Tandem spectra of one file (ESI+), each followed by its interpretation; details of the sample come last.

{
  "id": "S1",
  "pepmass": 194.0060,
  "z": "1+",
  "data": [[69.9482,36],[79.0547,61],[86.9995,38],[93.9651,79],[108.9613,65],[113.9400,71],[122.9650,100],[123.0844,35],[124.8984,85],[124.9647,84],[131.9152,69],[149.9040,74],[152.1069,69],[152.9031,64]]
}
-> Likely inorganic or metal-containing ion. Elutes at 0.3 min.

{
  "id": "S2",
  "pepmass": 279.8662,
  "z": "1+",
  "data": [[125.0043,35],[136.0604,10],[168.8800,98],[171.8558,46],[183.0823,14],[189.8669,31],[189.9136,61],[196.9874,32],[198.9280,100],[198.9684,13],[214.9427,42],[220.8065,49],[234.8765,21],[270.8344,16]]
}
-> Likely inorganic or metal-containing ion. Elutes at 0.5 min.

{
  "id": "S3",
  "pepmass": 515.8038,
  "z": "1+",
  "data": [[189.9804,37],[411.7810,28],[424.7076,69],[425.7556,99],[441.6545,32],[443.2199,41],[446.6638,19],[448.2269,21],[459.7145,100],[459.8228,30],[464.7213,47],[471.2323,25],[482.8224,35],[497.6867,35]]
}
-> Likely inorganic or metal-containing ion. Elutes at 0.5 min.

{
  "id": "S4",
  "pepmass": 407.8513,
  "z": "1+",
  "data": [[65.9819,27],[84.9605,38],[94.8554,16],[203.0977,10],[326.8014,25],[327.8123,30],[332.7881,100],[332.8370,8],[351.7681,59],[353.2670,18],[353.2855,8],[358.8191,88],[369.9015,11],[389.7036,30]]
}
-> Likely inorganic or metal-containing ion. Elutes at 0.6 min.

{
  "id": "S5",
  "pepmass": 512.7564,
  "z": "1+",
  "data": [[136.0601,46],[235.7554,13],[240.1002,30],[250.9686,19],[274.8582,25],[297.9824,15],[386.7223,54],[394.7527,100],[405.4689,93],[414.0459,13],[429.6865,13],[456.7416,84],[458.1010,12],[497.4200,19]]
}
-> Likely inorganic or metal-containing ion. Elutes at 0.6 min.

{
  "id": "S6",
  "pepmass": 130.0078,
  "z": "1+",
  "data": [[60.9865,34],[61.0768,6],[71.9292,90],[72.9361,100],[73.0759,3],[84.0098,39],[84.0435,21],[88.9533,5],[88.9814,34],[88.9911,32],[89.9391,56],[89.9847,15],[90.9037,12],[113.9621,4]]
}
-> Likely inorganic or metal-containing ion. Elutes at 0.8 min.

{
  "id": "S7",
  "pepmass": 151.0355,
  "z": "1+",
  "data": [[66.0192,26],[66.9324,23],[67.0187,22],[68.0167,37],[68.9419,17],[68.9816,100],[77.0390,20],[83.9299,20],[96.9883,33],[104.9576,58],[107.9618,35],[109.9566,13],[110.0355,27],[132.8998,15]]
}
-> Small ions: 67.0187 C4H3O+. Elutes at 0.8 min.

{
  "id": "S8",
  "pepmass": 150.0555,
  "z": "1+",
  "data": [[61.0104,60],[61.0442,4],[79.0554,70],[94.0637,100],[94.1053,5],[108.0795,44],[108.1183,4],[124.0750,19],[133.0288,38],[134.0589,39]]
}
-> Best ion formula, uncertain: C8H8NO2+. This scan alone may not settle the call. Elutes at 1.5 min.

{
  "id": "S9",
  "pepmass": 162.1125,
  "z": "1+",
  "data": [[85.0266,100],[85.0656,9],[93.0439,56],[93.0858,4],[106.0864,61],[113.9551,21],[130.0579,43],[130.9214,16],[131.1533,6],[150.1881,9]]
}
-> Composition C7H16NO3+; not identified further. Some main peaks are unassigned, so the spectrum may be mixed. Elutes at 1.7 min.

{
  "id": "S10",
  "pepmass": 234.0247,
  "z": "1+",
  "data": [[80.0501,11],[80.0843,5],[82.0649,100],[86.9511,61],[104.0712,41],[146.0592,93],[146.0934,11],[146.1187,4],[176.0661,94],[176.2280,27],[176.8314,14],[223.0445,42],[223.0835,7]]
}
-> No annotation. Elutes at 2.0 min.

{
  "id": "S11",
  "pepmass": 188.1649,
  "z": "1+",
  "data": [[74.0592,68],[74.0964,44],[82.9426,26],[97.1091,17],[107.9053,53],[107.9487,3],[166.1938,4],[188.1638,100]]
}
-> Best ion formula, uncertain: C10H22NO2+. Elutes at 2.2 min.
Peak assignments: m/z 74.0592 C3H8NO+ (C7H14O lost); m/z 74.0964 C4H12N+ (C6H10O2 lost); m/z 188.1638 precursor

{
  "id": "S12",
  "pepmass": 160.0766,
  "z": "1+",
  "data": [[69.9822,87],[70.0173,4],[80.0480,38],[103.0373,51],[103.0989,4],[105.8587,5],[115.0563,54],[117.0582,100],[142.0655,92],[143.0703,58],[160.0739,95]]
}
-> Precursor loses H2O to 142.0655, CH3NO to 115.0563. Small ions: 142.0655 C10H8N+. Elutes at 2.5 min.

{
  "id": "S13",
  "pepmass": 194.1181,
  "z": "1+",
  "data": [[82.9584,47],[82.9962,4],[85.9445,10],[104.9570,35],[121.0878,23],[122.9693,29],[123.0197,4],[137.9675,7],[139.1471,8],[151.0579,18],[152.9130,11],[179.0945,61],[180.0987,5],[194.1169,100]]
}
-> Best ion formula, uncertain: C11H16NO2+. Elutes at 3.0 min.

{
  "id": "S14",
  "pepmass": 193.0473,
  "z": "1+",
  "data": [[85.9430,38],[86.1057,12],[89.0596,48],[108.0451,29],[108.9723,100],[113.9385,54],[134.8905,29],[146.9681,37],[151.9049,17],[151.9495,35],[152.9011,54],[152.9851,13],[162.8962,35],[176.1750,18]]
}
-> Small ions: 89.0596 C4H9O2+. Commonly read as 89.0596 (polyethylene glycol unit), though other structures fit. Elutes at 3.4 min.

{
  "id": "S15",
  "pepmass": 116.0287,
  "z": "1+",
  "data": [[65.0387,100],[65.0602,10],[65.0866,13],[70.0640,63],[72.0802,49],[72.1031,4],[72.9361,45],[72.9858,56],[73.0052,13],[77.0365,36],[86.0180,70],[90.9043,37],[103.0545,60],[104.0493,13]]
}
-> Precursor loses CH2O to 86.0180. Elutes at 3.5 min.

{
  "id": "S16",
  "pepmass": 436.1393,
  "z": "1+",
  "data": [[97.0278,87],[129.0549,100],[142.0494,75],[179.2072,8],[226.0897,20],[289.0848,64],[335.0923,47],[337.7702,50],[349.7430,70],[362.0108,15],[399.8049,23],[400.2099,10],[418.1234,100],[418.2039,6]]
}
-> Small ions: 142.0494 C6H8NO3+, 129.0549 C6H9O3+. Elutes at 4.1 min.

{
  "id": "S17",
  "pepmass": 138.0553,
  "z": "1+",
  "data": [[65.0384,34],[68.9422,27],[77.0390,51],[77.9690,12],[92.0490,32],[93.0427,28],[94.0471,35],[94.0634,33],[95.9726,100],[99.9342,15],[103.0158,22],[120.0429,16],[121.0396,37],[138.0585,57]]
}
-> Precursor loses CH2O2 to 92.0490. Small ions: 92.0490 C6H6N+, 77.0390 C6H5+, 65.0384 C5H5+. Elutes at 4.5 min.

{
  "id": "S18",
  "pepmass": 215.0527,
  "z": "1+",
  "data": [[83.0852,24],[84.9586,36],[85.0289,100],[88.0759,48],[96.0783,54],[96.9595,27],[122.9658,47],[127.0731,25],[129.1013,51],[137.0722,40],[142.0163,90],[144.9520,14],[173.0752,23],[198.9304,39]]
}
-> Small ions: 85.0289 C4H5O2+. Elutes at 5.1 min.

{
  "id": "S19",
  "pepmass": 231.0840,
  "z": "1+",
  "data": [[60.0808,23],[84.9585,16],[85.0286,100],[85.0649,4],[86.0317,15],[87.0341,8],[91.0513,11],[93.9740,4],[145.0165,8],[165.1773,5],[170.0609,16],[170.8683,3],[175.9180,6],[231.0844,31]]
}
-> Small ions: 60.0808 C3H10N+. Elutes at 5.2 min.

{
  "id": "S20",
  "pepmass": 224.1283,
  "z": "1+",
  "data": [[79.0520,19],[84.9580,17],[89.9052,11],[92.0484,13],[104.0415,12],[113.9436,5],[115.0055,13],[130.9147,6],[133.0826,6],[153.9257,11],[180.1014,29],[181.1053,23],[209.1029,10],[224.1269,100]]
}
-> Best ion formula, uncertain: C12H18NO3+. Elutes at 5.2 min.

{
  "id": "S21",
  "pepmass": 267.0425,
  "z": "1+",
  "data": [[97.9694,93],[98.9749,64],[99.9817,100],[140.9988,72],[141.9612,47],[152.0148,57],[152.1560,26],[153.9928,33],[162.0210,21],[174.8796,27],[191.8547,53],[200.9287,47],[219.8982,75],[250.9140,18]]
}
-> Likely inorganic or metal-containing ion. Elutes at 5.7 min.

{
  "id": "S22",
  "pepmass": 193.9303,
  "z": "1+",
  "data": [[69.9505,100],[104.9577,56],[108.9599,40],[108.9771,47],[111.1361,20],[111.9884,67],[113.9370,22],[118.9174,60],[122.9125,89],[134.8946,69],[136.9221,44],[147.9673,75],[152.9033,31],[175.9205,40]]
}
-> Likely inorganic or metal-containing ion. Elutes at 6.0 min.

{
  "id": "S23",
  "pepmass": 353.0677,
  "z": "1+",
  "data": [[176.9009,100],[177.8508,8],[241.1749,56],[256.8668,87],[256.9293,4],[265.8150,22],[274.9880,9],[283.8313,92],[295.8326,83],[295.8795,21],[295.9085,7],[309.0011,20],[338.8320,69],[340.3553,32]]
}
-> Likely inorganic or metal-containing ion. Elutes at 6.0 min.

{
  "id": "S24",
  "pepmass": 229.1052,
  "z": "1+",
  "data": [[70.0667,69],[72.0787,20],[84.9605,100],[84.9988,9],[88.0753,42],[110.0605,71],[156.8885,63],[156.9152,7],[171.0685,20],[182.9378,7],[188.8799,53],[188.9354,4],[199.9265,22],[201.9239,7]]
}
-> Small ions: 110.0605 C6H8NO+, 88.0753 C4H10NO+. Elutes at 6.1 min.

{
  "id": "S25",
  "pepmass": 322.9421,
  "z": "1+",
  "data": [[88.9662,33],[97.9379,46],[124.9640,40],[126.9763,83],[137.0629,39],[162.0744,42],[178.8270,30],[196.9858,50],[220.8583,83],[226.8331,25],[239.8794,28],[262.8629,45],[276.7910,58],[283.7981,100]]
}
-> Likely inorganic or metal-containing ion. Elutes at 6.2 min.

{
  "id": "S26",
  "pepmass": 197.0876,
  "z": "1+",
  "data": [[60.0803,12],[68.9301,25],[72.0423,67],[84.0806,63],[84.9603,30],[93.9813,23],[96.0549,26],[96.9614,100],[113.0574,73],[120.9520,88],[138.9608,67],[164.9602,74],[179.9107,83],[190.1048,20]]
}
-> Small ions: 84.0806 C5H10N+, 60.0803 C3H10N+. Commonly read as 84.0806 (lysine or pipecolate immonium), though other structures fit. Elutes at 6.3 min.

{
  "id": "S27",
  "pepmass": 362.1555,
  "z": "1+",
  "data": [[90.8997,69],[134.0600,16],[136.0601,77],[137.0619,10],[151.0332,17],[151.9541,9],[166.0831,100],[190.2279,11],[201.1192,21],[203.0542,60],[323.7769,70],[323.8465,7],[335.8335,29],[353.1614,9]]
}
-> Best ion formula, uncertain: C14H24N3O8+. This spectrum alone may not be enough to confirm it. Elutes at 6.3 min.
Peak assignments: m/z 134.0600 C8H8NO+; m/z 136.0601 C4H10NO4+; m/z 203.0542 C8H11O6+ (C6H13N3O2 lost)
Candidates for C14H23N3O8 [M+H]+, with the chance of each: Asp-Glu-Val, CC(C)C(NC(=O)C(CCC(=O)O)NC(=O)C(N)CC(=O)O)C(=O)O 0.27; none of these 0.73

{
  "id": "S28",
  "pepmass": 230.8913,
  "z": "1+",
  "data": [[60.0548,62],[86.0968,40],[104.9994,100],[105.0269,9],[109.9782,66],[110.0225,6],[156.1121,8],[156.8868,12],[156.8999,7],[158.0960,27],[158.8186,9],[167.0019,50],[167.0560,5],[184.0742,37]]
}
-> Unassigned. Elutes at 6.5 min.

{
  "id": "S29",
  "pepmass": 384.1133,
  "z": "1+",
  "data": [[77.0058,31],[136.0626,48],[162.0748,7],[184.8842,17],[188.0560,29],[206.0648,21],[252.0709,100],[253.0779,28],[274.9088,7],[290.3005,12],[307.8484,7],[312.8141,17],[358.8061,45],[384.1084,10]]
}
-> Tentatively S-N6-succinyladenosine, O=C(O)CC(Nc1ncnc2c1ncn2C1OC(CO)C(O)C1O)C(=O)O (C14H17N5O8, [M+H]+). Class: Purine nucleosides. Elutes at 6.7 min.
Peak assignments: m/z 252.0709 C8H14NO8+ (C6H4N4 lost); m/z 253.0779 C6H13N4O7+ (C8H5NO lost)
Candidates for C14H17N5O8 [M+H]+, with the chance of each: S-N6-succinyladenosine, O=C(O)CC(Nc1ncnc2c1ncn2C1OC(CO)C(O)C1O)C(=O)O 0.56; none of these 0.44

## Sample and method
Sample origin: Homo sapiens
Mass spectrometer: 6540 Q-TOF LC/MS
Time: 16 h
Treatment: anti-CD3/CD28 antibodies
Material: MAIT cells (CD161+ TCR Va7.2+), intracellular extract
Data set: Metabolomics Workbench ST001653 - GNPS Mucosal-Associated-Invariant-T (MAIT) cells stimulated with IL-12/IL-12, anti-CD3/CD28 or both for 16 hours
